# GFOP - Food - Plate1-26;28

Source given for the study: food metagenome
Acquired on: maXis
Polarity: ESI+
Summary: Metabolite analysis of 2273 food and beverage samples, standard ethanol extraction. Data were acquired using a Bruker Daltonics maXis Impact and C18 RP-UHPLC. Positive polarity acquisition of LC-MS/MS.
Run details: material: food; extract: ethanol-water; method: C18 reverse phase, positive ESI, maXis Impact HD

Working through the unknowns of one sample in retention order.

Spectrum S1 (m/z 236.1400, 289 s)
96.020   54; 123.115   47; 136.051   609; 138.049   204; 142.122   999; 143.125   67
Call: Formula candidates: C12H18N3O2+ (68% of fragment height).

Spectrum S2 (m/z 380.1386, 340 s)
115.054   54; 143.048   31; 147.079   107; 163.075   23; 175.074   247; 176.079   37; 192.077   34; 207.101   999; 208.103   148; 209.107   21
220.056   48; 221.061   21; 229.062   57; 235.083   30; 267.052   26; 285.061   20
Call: Small ions: 115.054 C9H7+.

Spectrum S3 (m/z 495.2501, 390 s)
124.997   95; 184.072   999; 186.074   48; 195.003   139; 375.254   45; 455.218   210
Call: Formula candidates: C28H35N2O6+ (91% of fragment height).

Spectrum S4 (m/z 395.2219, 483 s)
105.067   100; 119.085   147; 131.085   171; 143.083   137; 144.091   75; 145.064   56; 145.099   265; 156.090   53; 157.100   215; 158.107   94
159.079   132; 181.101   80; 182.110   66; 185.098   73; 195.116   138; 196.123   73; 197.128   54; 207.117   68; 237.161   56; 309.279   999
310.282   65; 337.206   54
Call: Tentative composition C25H31O4+. Much of the strong signal is not assigned to this ion.

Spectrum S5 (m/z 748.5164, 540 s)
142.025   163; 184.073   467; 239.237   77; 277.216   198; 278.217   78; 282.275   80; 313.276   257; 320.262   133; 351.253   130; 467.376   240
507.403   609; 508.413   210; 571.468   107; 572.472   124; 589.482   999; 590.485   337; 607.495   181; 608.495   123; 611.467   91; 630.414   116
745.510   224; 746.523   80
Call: Tentative composition C39H75NO10P+. (p = 0.51).
Peak assignments: 608.495 C33H71NO6P+; 589.482 C37H65O5+; 571.468 C37H63O4+; 507.403 C31H55O5+; 351.253 C21H35O4+; 313.276 C22H35N+•; 184.073 C5H15NO4P+; 142.025 C2H9NO4P+

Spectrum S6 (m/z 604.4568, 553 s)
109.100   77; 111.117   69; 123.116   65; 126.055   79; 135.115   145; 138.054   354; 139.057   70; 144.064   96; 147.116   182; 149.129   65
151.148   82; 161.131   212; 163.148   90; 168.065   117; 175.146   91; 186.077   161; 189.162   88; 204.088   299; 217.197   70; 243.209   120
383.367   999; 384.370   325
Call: Small ions: 163.148 C12H19+, 161.131 C12H17+, 151.148 C11H19+, 147.116 C11H15+, 135.115 C10H15+, 126.055 C6H8NO2+, 123.116 C9H15+, 109.100 C8H13+.

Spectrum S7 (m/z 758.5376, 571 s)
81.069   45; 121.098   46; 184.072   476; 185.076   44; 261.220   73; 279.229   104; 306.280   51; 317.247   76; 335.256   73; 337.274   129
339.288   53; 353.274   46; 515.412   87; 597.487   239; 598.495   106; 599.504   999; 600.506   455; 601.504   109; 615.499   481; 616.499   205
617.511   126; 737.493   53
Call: Tentative composition C41H77NO9P+. (p = 0.80).
Peak assignments: 617.511 C39H69O5+; 598.495 C35H69NO4P+; 597.487 C39H65O4+; 339.288 C21H39O3+; 337.274 C21H37O3+; 335.256 C21H35O3+; 317.247 C21H33O2+; 279.229 C18H31O2+; 261.220 C18H29O+; 184.072 C5H15NO4P+; 81.069 C6H9+

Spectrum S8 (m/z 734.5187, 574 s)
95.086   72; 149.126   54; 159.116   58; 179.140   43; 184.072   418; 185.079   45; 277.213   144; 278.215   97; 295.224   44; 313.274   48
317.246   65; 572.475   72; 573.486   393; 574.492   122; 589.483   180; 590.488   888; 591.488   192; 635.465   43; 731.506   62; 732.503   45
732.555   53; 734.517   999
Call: Small ions: 159.116 C12H15+, 95.086 C7H11+.
